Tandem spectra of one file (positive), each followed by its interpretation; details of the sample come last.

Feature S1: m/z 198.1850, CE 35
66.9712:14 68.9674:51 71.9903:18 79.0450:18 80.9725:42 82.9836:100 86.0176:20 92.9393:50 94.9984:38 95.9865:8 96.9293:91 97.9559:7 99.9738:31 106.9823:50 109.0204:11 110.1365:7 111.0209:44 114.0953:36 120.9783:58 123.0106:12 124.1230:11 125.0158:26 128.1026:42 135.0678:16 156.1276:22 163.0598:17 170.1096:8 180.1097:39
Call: Ion formula probably C12H24NO+. Much of the strong signal is not assigned to this ion. The spectrum may be mixed. Observed at 4274 s.

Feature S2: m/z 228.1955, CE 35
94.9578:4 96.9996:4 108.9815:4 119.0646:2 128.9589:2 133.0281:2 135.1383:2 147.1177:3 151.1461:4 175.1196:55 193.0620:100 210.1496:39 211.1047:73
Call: Ion formula probably C13H26NO2+. A better scan would help confirm this. Much of the strong signal is not assigned to this ion. Observed at 4248 s.

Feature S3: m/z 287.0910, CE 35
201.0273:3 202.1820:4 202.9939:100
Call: Ion formula probably C16H15O5+. A better scan would help confirm this. Much of the strong signal is not assigned to this ion. Observed at 4638 s.

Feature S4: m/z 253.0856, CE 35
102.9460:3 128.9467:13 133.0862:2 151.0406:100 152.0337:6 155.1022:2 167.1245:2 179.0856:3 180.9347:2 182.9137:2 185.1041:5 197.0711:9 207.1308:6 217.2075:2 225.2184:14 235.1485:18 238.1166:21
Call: Ion formula probably C16H13O3+. A better scan would help confirm this. Much of the strong signal is not assigned to this ion. Observed at 4677 s.

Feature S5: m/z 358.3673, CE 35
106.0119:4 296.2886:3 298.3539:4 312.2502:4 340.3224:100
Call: Ion formula probably C22H48NO2+. Much of the strong signal is not assigned to this ion. Observed at 4617 s.

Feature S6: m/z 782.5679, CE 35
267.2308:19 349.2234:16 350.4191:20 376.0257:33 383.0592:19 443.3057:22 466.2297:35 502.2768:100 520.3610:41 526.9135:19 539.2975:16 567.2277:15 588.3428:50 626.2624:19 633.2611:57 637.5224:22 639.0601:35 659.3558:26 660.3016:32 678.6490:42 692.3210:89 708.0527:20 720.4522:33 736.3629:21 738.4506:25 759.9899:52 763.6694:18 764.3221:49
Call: Ion formula probably C44H81NO8P+. A better scan would help confirm this. Much of the strong signal is not assigned to this ion. Observed at 4527 s.

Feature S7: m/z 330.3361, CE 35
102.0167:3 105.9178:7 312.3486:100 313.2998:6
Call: Ion formula probably C20H44NO2+. Much of the strong signal is not assigned to this ion. Observed at 4259 s.

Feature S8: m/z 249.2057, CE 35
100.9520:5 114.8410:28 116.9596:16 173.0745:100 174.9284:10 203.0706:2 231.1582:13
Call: Likely inorganic or metal-containing ion. A better scan would help confirm this. Estimated probability 0.78. Observed at 4362 s.

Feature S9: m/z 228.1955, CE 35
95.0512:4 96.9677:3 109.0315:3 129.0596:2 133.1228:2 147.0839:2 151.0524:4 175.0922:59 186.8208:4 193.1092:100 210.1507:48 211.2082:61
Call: Ion formula probably C13H26NO2+. A better scan would help confirm this. Much of the strong signal is not assigned to this ion. Observed at 4274 s.

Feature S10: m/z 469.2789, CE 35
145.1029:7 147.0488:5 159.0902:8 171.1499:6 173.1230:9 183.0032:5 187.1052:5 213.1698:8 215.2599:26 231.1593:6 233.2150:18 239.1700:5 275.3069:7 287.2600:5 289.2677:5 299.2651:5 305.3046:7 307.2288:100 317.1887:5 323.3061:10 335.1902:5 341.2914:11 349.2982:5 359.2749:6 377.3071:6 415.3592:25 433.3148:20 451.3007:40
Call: Ion formula probably C25H41O8+. Much of the strong signal is not assigned to this ion. Observed at 4387 s.

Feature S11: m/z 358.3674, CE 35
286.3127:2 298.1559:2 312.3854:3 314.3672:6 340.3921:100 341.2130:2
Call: Ion formula probably C22H48NO2+. Much of the strong signal is not assigned to this ion. Observed at 4253 s.

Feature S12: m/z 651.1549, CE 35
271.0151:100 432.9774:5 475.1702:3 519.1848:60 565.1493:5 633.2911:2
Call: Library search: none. Ranked ion formulas (unconfirmed): C21H37N2O17P2+ 0.24. Observed at 4560 s.

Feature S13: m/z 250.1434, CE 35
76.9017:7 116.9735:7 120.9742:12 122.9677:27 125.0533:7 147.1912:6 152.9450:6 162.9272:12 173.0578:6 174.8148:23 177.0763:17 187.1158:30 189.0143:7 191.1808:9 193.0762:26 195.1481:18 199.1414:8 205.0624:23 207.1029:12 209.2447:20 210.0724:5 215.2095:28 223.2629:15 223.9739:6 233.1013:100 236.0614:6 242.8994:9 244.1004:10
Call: Ion formula probably C14H20NO3+. A better scan would help confirm this. Much of the strong signal is not assigned to this ion. Observed at 4671 s.

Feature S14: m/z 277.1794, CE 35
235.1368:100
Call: Ion formula probably C17H25O3+. A better scan would help confirm this. Much of the strong signal is not assigned to this ion. Observed at 4442 s.

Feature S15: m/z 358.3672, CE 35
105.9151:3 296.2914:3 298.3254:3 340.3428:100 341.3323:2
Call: Ion formula probably C22H48NO2+. Much of the strong signal is not assigned to this ion. Observed at 4433 s.

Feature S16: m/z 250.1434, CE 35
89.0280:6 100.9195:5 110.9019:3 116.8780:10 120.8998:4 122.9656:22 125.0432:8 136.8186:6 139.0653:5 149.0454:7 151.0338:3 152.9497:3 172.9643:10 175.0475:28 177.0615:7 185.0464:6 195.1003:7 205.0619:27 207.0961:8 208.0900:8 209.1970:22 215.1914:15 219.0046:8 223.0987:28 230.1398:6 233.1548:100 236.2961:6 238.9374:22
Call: Ion formula probably C14H20NO3+. Much of the strong signal is not assigned to this ion. Observed at 4695 s.

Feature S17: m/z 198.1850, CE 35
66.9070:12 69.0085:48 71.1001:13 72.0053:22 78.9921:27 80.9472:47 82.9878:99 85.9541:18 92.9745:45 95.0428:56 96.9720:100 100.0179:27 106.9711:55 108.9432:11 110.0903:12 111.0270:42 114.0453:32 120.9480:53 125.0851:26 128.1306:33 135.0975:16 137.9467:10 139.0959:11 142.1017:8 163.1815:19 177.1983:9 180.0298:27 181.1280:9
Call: Ion formula probably C12H24NO+. Much of the strong signal is not assigned to this ion. Observed at 4342 s.

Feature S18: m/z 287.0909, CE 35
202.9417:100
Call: Ion formula probably C16H15O5+. A better scan would help confirm this. Much of the strong signal is not assigned to this ion. Observed at 4540 s.

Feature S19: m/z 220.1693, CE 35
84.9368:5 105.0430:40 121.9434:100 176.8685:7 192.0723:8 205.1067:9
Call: Ion formula probably C14H22NO+. Much of the strong signal is not assigned to this ion. The spectrum may be mixed. Observed at 4584 s.

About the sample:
Listed for the study as a whole: Petroselinum crispum, blank sample
Mass spectrometer: LTQ-FT (Thermo Fisher Scientific)
Sample metadata: organism: Petroselinum crispum; tissue: shoot; treatment: greenhouse grown, 15N labeled; cultivar: Paramount
Project: LC-MS analysis of parsley
